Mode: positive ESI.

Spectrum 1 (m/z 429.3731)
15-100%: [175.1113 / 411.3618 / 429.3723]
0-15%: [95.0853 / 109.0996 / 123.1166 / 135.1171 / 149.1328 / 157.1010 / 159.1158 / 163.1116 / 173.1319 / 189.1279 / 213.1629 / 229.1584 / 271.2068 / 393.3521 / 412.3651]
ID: Tentatively CCC(CCC(C)C1CCC2C3C(=O)C=C4CC(O)CCC4(C)C3CCC12C)C(C)C or a related isomer (C29H48O2, [M+H]+). Confidence 0.50. Observed at 8.5 min.
Assigned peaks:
- 95.0853 C7H11+
- 123.1166 C9H15+
- 135.1171 C10H15+
- 149.1328 C11H17+
- 157.1010 C12H13+
- 163.1116 C11H15O+
- 173.1319 C13H17+
- 175.1113 C12H15O+
- 189.1279 C13H17O+
- 213.1629 C16H21+
- 229.1584 C16H21O+
- 271.2068 C19H27O+
- 393.3521 C29H45+
- 411.3618 C29H47O+
Structure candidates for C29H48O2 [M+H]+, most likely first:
- CCC(CCC(C)C1CCC2C3C(=O)C=C4CC(O)CCC4(C)C3CCC12C)C(C)C 0.24
- 6alpha-hydroxystigmast-4-en-3-one, CCC(CCC(C)C1CCC2C3CC(O)C4=CC(=O)CCC4(C)C3CCC12C)C(C)C 0.10
- CCC(CCC(C)C1CCC2C3C(C=O)=C4CC(O)CCC4(C)C3CCC12C)C(C)C 0.05
- other 0.61

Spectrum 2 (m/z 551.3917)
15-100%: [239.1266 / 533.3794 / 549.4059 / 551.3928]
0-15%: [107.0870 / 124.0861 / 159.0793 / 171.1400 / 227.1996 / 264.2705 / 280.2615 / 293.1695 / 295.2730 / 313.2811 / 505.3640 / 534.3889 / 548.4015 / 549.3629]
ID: Ion formula C30H56NaO7+; adduct and structure open. This ion alone may not settle the call. Observed at 8.5 min.

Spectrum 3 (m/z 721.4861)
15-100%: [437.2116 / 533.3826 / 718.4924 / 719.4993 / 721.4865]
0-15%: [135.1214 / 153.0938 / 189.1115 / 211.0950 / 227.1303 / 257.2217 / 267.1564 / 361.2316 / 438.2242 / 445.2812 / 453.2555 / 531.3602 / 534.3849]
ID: Unassigned. Observed at 8.5 min.

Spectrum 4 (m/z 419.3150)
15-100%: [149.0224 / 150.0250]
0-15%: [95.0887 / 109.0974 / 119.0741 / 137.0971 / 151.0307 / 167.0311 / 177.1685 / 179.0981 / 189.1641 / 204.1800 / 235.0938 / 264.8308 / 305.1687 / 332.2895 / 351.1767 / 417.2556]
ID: C26H43O4+; most likely C26H42O4 as [M+H]+. No structure assigned. Confidence 0.80. Observed at 8.6 min.
Assigned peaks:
- 137.0971 C9H13O+
- 149.0224 C8H5O3+
- 189.1641 C14H21+
Structure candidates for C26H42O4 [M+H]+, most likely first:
- Diisononyl phthalate, CC(C)CCCCCCOC(=O)c1ccccc1C(=O)OCCCCCCC(C)C 0.04
- Octyl decyl phthalate, CCCCCCCCCCOC(=O)c1ccccc1C(=O)OCCCCCCCC 0.04
- Dinonyl phthalate, CCCCCCCCCOC(=O)c1ccccc1C(=O)OCCCCCCCCC 0.03
- other 0.89

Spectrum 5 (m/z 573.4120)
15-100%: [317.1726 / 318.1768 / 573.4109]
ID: C33H58NaO6+; most likely C33H58O6 as [M+Na]+. No structure assigned. Confidence 0.90. Observed at 8.6 min.
Assigned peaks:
- 317.1726 C17H26NaO4+
- 573.4109 C33H58NaO6+ (precursor)

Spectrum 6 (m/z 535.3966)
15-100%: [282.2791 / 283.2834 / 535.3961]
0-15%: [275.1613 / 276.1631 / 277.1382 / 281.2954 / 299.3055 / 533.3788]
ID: Best ion formula, uncertain: C30H56NaO6+. This ion alone may not settle the call. Some main peaks are unassigned, so the spectrum may be mixed. Observed at 8.6 min.

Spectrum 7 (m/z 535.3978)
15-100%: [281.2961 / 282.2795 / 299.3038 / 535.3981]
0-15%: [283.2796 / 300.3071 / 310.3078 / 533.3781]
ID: Best ion formula, uncertain: C30H56NaO6+. This ion alone may not settle the call. Some main peaks are unassigned, so the spectrum may be mixed. Observed at 8.7 min.

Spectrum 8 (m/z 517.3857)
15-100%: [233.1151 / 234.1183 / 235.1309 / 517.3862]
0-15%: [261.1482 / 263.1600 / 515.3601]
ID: C30H54NaO5+; most likely C30H54O5 as [M+Na]+. No structure assigned. Confidence 0.84. Observed at 8.7 min.
Assigned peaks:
- 233.1151 C12H18NaO3+
- 235.1309 C12H20NaO3+
- 261.1482 C16H21O3+
- 517.3862 C30H54NaO5+ (precursor)

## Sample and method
Source: Homo sapiens
MS platform: maXis
Clinical group: transplant recipients, chronic illness
Treatment: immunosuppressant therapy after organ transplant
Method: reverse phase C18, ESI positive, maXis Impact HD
Time: clinic visit
Material: hand skin swab
Extract: methanol 100%
Side: Right
Title: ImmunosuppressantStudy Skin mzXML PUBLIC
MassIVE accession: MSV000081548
